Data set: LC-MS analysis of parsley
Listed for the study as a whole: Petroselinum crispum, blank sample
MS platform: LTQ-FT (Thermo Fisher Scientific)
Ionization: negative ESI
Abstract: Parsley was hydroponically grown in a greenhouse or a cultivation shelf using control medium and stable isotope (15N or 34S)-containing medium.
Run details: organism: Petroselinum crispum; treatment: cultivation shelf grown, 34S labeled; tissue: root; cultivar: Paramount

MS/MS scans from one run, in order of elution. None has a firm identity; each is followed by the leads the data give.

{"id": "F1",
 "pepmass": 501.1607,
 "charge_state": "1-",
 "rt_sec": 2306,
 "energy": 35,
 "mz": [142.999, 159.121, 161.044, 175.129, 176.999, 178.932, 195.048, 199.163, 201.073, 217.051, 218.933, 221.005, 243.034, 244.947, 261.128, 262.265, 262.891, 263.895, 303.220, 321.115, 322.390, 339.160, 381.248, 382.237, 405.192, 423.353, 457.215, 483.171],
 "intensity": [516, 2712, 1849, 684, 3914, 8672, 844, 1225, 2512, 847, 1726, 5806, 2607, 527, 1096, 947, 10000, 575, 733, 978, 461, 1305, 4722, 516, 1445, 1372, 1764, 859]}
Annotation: Tentative composition C22H29O13-. A better scan would help confirm this. Much of the strong signal is not assigned to this ion.

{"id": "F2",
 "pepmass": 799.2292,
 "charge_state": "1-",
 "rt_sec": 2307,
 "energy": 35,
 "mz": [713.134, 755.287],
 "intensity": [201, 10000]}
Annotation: Tentative composition C35H43O21-. A better scan would help confirm this. Much of the strong signal is not assigned to this ion.

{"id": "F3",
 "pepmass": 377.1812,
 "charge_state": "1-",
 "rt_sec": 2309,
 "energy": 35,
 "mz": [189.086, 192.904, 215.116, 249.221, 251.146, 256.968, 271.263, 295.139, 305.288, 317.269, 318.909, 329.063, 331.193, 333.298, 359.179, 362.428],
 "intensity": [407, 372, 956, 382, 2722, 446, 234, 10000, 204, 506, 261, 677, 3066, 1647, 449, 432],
 "label": ["", "", "", "", "", "", "", "C12H23O8-", "", "", "", "", "", "", "", ""]}
Annotation: Tentative composition C17H29O9-. (p = 0.57)

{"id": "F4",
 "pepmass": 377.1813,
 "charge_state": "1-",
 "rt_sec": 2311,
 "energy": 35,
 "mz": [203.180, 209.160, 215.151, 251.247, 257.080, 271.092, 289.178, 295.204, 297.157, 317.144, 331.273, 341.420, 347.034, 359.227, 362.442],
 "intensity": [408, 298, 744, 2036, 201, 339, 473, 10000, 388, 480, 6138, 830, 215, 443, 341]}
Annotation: Tentative composition C17H29O9-. A better scan would help confirm this. Much of the strong signal is not assigned to this ion.

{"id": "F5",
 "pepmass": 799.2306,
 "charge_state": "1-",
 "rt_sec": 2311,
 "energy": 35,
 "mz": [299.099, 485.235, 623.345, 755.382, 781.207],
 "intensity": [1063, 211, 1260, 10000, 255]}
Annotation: Tentative composition C35H43O21-. Much of the strong signal is not assigned to this ion.

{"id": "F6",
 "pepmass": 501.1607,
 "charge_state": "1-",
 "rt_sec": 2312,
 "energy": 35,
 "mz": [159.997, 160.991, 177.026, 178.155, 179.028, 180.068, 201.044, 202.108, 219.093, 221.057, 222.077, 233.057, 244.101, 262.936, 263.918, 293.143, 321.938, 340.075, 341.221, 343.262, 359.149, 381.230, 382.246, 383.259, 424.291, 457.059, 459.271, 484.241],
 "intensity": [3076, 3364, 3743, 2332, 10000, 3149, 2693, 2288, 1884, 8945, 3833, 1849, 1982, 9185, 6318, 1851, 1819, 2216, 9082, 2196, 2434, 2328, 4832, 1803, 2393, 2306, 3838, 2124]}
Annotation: Tentative composition C22H29O13-. A better scan would help confirm this. Much of the strong signal is not assigned to this ion.

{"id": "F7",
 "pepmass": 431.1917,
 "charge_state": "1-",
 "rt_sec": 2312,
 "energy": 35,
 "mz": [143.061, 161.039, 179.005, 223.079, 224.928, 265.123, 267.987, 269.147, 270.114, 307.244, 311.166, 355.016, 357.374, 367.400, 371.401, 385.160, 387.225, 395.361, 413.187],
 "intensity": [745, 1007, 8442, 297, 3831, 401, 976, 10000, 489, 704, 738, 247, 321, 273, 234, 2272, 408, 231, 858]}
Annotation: Tentative composition C20H31O10-. A better scan would help confirm this.

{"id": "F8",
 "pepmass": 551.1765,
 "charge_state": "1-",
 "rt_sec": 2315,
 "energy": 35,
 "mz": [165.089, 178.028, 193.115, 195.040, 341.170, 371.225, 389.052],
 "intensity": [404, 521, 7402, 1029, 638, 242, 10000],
 "label": ["", "", "", "", "", "", "C18H13O10-"]}
Annotation: Tentative composition C26H31O13-. A better scan would help confirm this. (p = 0.75).
Ranked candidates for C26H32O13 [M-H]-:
COc1cc(C2OCC3(O)C(c4ccc(OC5OC(CO)C(O)C(O)C5O)c(OC)c4)OCC23O)ccc1O 0.12
not listed 0.88

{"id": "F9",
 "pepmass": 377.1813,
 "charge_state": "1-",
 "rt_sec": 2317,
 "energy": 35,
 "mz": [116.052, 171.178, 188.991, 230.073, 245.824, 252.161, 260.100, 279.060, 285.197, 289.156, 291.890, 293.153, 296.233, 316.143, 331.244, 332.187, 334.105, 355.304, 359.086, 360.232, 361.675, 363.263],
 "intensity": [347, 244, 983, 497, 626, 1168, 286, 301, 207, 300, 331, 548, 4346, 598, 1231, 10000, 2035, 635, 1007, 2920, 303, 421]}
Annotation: Tentative composition C17H29O9-. A better scan would help confirm this. Much of the strong signal is not assigned to this ion.

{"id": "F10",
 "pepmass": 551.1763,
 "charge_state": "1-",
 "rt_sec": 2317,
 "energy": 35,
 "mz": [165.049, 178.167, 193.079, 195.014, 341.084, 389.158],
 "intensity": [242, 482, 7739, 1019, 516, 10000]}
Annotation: Tentative composition C26H31O13-. A better scan would help confirm this.

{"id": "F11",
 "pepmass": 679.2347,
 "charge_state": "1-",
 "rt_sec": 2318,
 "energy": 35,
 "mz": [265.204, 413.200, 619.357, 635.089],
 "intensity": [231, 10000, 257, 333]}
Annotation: Tentative composition C44H31N4O4-.

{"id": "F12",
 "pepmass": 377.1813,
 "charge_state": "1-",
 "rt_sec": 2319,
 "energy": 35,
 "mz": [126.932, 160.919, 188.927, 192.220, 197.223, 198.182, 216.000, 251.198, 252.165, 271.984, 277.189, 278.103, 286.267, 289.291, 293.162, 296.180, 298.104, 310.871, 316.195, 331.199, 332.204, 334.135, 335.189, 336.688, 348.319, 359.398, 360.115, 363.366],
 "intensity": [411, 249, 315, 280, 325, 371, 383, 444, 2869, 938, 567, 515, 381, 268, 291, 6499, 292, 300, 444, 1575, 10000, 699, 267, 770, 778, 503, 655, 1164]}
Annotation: Tentative composition C17H29O9-. A better scan would help confirm this. Much of the strong signal is not assigned to this ion.

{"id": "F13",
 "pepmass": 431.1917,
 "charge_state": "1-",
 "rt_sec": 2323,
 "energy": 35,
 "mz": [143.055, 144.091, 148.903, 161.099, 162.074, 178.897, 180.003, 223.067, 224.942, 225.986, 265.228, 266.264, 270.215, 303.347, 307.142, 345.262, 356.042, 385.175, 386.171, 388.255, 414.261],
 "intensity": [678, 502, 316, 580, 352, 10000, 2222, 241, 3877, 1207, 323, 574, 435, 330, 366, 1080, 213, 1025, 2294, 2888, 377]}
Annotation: Tentative composition C20H31O10-. A better scan would help confirm this. Much of the strong signal is not assigned to this ion.

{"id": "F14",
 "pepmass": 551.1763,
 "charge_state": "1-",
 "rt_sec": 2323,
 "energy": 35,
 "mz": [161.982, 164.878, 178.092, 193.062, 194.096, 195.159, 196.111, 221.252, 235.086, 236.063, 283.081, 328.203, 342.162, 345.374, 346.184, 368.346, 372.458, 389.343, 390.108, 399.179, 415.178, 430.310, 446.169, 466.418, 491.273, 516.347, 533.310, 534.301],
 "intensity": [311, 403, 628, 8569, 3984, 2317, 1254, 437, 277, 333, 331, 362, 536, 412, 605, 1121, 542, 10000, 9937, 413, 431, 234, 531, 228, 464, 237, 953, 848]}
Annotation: Tentative composition C26H31O13-. A better scan would help confirm this. Much of the strong signal is not assigned to this ion.

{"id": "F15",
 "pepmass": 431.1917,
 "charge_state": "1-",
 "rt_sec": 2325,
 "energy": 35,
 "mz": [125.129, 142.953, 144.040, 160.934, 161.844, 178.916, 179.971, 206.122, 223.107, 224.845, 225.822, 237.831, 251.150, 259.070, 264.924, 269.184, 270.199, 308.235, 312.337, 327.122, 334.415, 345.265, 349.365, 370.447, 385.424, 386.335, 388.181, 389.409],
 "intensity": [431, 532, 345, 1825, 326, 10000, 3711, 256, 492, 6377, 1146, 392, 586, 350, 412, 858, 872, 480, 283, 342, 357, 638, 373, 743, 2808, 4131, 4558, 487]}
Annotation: Composition C20H31O10-; not identified further. A better scan would help confirm this. Much of the strong signal is not assigned to this ion.

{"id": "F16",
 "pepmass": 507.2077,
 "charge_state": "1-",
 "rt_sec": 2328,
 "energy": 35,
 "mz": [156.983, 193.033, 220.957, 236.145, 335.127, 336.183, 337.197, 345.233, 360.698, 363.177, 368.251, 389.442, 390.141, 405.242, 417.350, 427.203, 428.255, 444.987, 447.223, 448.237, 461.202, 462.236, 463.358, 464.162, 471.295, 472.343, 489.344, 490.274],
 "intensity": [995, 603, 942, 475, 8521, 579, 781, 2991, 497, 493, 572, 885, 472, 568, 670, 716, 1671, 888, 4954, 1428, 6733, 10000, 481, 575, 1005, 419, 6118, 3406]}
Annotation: Tentative composition C22H35O13-. Much of the strong signal is not assigned to this ion.

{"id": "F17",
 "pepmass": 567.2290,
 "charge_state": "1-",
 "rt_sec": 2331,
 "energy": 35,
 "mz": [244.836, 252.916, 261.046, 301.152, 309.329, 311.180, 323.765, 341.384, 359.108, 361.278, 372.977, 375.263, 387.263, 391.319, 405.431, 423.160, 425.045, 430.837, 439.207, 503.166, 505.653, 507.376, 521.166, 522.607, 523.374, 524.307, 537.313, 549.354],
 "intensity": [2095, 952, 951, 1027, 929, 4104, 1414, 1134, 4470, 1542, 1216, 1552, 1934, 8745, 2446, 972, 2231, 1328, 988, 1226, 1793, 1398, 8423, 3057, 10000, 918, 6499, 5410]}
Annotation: Tentative composition C24H39O15-. This ion alone may not settle the call. Much of the strong signal is not assigned to this ion.

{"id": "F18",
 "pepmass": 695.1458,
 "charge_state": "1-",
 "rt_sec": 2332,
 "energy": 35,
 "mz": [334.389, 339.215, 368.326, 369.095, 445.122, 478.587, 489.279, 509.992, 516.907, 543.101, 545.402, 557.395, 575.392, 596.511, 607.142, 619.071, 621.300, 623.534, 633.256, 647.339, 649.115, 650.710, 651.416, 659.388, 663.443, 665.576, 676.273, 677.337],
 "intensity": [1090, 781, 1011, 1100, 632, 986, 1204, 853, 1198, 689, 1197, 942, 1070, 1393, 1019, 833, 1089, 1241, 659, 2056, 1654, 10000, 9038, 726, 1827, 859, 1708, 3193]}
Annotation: Tentative composition C30H31O19-. A better scan would help confirm this. Much of the strong signal is not assigned to this ion.

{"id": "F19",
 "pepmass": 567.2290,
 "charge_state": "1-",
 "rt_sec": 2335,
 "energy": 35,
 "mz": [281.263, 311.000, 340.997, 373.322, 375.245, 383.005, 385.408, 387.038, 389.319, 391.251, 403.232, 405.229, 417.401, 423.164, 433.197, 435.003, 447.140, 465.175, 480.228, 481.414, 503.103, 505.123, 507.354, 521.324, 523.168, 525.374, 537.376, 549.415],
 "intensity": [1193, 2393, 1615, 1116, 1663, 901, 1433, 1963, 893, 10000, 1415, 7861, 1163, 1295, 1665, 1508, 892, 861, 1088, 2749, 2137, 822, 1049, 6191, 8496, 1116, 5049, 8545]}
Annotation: Tentative composition C24H39O15-. This ion alone may not settle the call.
